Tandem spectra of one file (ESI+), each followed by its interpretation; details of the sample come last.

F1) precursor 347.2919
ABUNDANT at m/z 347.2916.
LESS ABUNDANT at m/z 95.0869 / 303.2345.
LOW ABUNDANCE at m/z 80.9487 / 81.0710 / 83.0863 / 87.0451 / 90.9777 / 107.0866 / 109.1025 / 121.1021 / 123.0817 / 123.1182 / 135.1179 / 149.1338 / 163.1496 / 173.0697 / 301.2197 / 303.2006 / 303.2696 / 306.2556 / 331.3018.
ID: Composition C21H40NaO2+; not identified further. This ion alone may not settle the call. RT 4.6 min.

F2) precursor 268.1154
ABUNDANT at m/z 87.0445 [C4H7O2+] / 101.0601 [C5H9O2+] / 172.0967 [C8H14NO3+] / 186.1123 [C9H16NO3+] / 268.1153 [C11H19NNaO5+ precursor].
LESS ABUNDANT at m/z 90.9771 / 173.1001 / 187.1158 / 208.0944 [C9H15NNaO3+].
LOW ABUNDANCE at m/z 81.0704 / 83.0861 / 86.0605 / 95.0857 [C7H11+] / 97.1014 / 98.9845 / 102.0632 / 109.1015 / 121.1010 / 158.0810 / 194.0786 [C8H13NNaO3+] / 200.1281 / 251.1998.
ID: C11H19NNaO5+; most likely C11H19NO5 as [M+Na]+. No structure assigned. Likely class: Carboxylic acids and derivatives. This ion alone may not settle the call. RT 4.6 min.

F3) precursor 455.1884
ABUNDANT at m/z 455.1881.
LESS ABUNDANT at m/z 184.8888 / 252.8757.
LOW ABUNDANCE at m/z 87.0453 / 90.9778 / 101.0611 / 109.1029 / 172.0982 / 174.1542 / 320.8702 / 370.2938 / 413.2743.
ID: Best ion formula, uncertain: C20H32NaO10+. This ion alone may not settle the call. RT 4.6 min.

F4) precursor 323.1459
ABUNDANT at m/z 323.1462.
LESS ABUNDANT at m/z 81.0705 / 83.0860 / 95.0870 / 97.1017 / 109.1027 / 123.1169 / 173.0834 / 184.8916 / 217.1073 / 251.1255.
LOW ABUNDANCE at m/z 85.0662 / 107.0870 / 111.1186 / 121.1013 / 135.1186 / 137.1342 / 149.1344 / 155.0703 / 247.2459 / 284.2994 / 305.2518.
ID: Best ion formula, uncertain: C15H24NaO6+. A better scan would help confirm this. RT 4.6 min.

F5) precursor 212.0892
ABUNDANT at m/z 130.0863 [C6H12NO2+].
LESS ABUNDANT at m/z 88.0762 [C4H10NO+] / 131.0899 / 212.0891 [C8H15NNaO4+ precursor].
LOW ABUNDANCE at m/z 81.0711 / 83.0868 / 85.0296 / 85.0659 / 86.0611 / 91.0557 / 95.0862 / 97.0663 / 97.1026 / 109.1027 / 121.1027 / 145.0446 / 149.9418 / 177.1656.
ID: C8H15NNaO4+; most likely C8H15NO4 as [M+Na]+. No structure assigned. RT 4.6 min.
Chance of each structure for C8H15NO4 [M+Na]+: CC(=O)OCCN(CCO)C(C)=O (in silico) (15%); other (85%)

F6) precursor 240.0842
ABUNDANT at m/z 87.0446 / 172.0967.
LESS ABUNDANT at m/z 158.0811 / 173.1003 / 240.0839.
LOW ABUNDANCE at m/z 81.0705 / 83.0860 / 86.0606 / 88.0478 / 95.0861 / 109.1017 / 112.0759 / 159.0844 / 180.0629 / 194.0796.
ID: Ranked ion formulas (unconfirmed): C9H15NNaO5+ 0.34. Fragments with one fitting formula: 172.0967 C8H14NO3+, 158.0811 C7H12NO3+, 87.0446 C4H7O2+. RT 4.6 min.

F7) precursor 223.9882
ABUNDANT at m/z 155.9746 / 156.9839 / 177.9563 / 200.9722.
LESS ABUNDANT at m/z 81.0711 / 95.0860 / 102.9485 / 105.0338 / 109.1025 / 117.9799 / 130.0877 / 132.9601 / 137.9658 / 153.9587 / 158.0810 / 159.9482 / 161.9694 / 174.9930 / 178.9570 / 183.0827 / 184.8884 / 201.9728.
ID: Likely inorganic or metal-containing ion. RT 4.6 min.

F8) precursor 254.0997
ABUNDANT at m/z 87.0445 [C4H7O2+] / 172.0967 [C8H14NO3+].
LESS ABUNDANT at m/z 101.0601 [C5H9O2+] / 173.1002 / 186.1124 [C9H16NO3+] / 194.0787 [C8H13NNaO3+] / 254.0994 [C10H17NNaO5+ precursor].
LOW ABUNDANCE at m/z 86.0606 / 88.0479 / 158.0813 / 187.1156.
ID: Tentatively 2-[acetyl(2-acetyloxyethyl)amino]ethyl acetate, CC(=O)OCCN(CCOC(C)=O)C(C)=O (C10H17NO5, [M+Na]+). Likely class: Carboxylic acids and derivatives. RT 4.6 min.
Chance of each structure for C10H17NO5 [M+Na]+: 2-[acetyl(2-acetyloxyethyl)amino]ethyl acetate, CC(=O)OCCN(CCOC(C)=O)C(C)=O (65%); other (35%)

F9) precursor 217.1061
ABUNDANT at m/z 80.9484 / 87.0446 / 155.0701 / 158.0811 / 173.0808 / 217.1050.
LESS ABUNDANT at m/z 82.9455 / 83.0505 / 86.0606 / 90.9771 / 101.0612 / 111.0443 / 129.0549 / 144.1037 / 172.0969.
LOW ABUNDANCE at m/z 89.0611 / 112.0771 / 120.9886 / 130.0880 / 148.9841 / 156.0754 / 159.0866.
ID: Fragments with one fitting formula: 173.0808 C8H13O4+, 172.0969 C8H14NO3+, 158.0811 C7H12NO3+, 155.0701 C8H11O3+, 129.0549 C6H9O3+, 111.0443 C6H7O2+, 87.0446 C4H7O2+, 86.0606 C4H8NO+. RT 4.6 min.

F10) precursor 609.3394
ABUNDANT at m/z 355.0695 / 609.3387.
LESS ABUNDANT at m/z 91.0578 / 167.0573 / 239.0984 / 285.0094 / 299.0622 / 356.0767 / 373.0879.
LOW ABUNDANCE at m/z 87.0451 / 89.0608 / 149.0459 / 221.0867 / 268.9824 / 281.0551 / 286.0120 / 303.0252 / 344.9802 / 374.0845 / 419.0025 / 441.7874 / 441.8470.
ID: Likely siloxane background ion. RT 4.7 min.

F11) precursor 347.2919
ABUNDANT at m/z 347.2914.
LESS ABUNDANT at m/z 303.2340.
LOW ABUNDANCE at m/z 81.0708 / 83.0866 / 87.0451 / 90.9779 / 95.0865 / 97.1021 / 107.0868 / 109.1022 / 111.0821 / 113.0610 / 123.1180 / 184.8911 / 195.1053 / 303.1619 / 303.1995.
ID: Composition C21H40NaO2+; not identified further. This ion alone may not settle the call. RT 4.7 min.

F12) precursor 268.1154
ABUNDANT at m/z 87.0446 [C4H7O2+] / 101.0601 [C5H9O2+] / 172.0967 [C8H14NO3+] / 186.1124 [C9H16NO3+] / 268.1154 [C11H19NNaO5+ precursor].
LESS ABUNDANT at m/z 173.1002 / 187.1158 / 208.0943 [C9H15NNaO3+].
LOW ABUNDANCE at m/z 81.0703 / 83.0861 / 86.0607 / 88.0479 / 90.9771 / 95.0858 [C7H11+] / 97.1016 / 98.9845 / 102.0634 / 109.1013 / 123.1169 / 135.1171 / 194.0785 [C8H13NNaO3+] / 200.1279.
ID: C11H19NNaO5+; most likely C11H19NO5 as [M+Na]+. No structure assigned. This ion alone may not settle the call. RT 4.7 min.

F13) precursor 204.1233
ABUNDANT at m/z 87.0446 [C4H7O2+] / 101.0601 [C5H9O2+] / 130.0863 [C6H12NO2+] / 149.0234.
LESS ABUNDANT at m/z 86.0614 / 113.9639 / 131.9760 / 144.1019 [C7H14NO2+] / 150.0284 / 158.0811 [C7H12NO3+] / 204.1254 [C9H18NO4+ precursor].
LOW ABUNDANCE at m/z 88.0486 / 88.0772 / 90.9780 / 102.0644 / 121.0297 / 131.0908 / 148.0982 / 154.9915 / 159.0862 / 162.9093 / 163.0000.
ID: Composition C9H18NO4+; not identified further. Likely class: Carboxylic acids and derivatives. RT 4.7 min.

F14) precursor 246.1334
ABUNDANT at m/z 87.0445 [C4H7O2+] / 101.0600 [C5H9O2+] / 124.0871 / 172.0967 [C8H14NO3+].
LESS ABUNDANT at m/z 186.1125 [C9H16NO3+].
LOW ABUNDANCE at m/z 85.0658 / 86.0613 / 88.0485 / 102.0641 / 107.9681 / 113.0612 / 114.0928 / 125.0917 / 130.0872 / 148.0887 / 165.1156 / 173.1021 / 187.1174 / 188.0936 / 189.1154 / 200.1295 / 206.1426.
ID: C11H20NO5+; most likely C11H19NO5 as [M+H]+. No structure assigned. Likely class: Carboxylic acids and derivatives. RT 4.7 min.
Chance of each structure for C11H19NO5 [M+H]+: CCC(=O)OCCN(CCOC(C)=O)C(C)=O (in silico) (14%); CCC(=O)N(CCOC(C)=O)CCOC(C)=O (in silico) (5%); other (81%)

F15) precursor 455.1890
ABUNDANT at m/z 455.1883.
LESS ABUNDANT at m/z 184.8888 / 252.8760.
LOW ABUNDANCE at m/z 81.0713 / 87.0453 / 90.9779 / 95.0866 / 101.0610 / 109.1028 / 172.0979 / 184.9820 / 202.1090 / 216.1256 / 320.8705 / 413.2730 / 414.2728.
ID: Composition C20H32NaO10+; not identified further. This ion alone may not settle the call. RT 4.7 min.

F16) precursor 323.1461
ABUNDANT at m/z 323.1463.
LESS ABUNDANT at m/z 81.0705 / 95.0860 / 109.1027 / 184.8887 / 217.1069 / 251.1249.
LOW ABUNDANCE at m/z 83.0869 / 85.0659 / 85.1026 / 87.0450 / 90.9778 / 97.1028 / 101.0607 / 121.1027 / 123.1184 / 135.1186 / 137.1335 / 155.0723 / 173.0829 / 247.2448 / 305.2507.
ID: Best ion formula, uncertain: C15H24NaO6+. RT 4.7 min.

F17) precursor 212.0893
ABUNDANT at m/z 130.0863 [C6H12NO2+].
LESS ABUNDANT at m/z 88.0771 / 131.0900 / 212.0892 [C8H15NNaO4+ precursor].
LOW ABUNDANCE at m/z 81.0712 / 83.0866 / 85.0296 / 86.0615 / 91.0552 / 95.0868 / 97.0660 / 97.1026 / 109.1019 / 121.1024 / 145.0442 / 172.0768 / 177.1655.
ID: C8H15NNaO4+; most likely C8H15NO4 as [M+Na]+. No structure assigned. Likely class: Carboxylic acids and derivatives. A better scan would help confirm this. RT 4.7 min.
Chance of each structure for C8H15NO4 [M+Na]+: CC(=O)OCCN(CCO)C(C)=O (in silico) (16%); 2-(2-acetyloxyethylamino)ethyl acetate, CC(=O)OCCNCCOC(C)=O (3%); other (81%)

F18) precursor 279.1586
ABUNDANT at m/z 149.0233 [C8H5O3+] / 172.0966.
LESS ABUNDANT at m/z 87.0446 [C4H7O2+] / 150.0287 / 158.0834 / 240.0840.
LOW ABUNDANCE at m/z 81.0706 / 83.0870 / 86.0613 / 95.0860 / 109.1026 / 156.0128 / 167.0360 / 204.0464 / 219.0600 / 279.1583 [C16H23O4+ precursor].
ID: C16H23O4+; most likely C16H22O4 as [M+H]+. No structure assigned. Likely class: Benzene and substituted derivatives. RT 4.7 min.
Chance of each structure for C16H22O4 [M+H]+: Dibutyl phthalate, CCCCOC(=O)c1ccccc1C(=O)OCCCC (26%); Diisobutyl phthalate, CC(C)COC(=O)c1ccccc1C(=O)OCC(C)C (3%); other (71%)

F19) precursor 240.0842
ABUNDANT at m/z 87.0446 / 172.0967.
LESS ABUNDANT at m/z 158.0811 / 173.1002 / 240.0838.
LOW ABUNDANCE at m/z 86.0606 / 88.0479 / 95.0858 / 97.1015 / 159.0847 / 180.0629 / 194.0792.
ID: Ranked ion formulas (unconfirmed): C9H15NNaO5+ 0.30. Fragments with one fitting formula: 172.0967 C8H14NO3+, 158.0811 C7H12NO3+, 87.0446 C4H7O2+. RT 4.7 min.

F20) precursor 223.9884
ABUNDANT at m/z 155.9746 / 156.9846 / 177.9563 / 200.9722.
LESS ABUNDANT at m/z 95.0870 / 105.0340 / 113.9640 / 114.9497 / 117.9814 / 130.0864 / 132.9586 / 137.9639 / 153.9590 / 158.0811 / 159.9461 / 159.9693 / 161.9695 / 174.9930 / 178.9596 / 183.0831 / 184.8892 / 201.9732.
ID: Likely inorganic or metal-containing ion. RT 4.7 min.

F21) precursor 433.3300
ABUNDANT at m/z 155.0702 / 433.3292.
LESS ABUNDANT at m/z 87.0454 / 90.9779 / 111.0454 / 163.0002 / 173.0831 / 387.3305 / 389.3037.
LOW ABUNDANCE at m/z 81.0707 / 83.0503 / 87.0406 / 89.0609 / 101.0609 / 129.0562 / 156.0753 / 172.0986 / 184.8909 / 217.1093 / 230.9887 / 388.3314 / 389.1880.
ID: Ranked ion formulas (unconfirmed): C27H45O4+ 0.08. Fragments with one fitting formula: 155.0702 C8H11O3+. RT 4.7 min.

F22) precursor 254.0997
ABUNDANT at m/z 87.0446 [C4H7O2+] / 172.0967 [C8H14NO3+].
LESS ABUNDANT at m/z 173.1002 / 186.1123 [C9H16NO3+] / 194.0787 [C8H13NNaO3+] / 254.0995 [C10H17NNaO5+ precursor].
LOW ABUNDANCE at m/z 86.0606 / 88.0479 / 101.0601 [C5H9O2+] / 158.0810.
ID: Tentatively 2-[acetyl(2-acetyloxyethyl)amino]ethyl acetate, CC(=O)OCCN(CCOC(C)=O)C(C)=O (C10H17NO5, [M+Na]+). Likely class: Carboxylic acids and derivatives. RT 4.7 min.
Chance of each structure for C10H17NO5 [M+Na]+: 2-[acetyl(2-acetyloxyethyl)amino]ethyl acetate, CC(=O)OCCN(CCOC(C)=O)C(C)=O (65%); other (35%)

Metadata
Instrument: Q-Exactive
Preparation in this study: Methanol extracts of Rothia isolates analysed by non-targeted LC-MS/MS on a Q-Exactive.
Run details: extract: methanol; run type: medium control
Project: Rothia Isolates
Repository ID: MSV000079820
